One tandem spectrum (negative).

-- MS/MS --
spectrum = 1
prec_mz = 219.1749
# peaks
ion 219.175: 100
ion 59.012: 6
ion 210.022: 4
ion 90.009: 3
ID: Composition C15H23O-; not identified further. Possibly formed in the source. Observed at 73 s. CE 32.5.

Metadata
Sample origin: Homo sapiens
Acquired on: Thermo Q Exactive Orbitrap
Study design: Human CD34+ derived erythroid cells were CRISPR edited to delete GLUT1 (SLC2A1) or given a non-targeting guide, then differentiated into reticulocytes. Metabolomics and lipidomics were run to find metabolic changes from GLUT1 absence.
Extract: MeOH:MeCN:H2O (5:3:2)
Method: lipidomics, negative mode
Material: cultured CD34+-derived reticulocytes
Dataset: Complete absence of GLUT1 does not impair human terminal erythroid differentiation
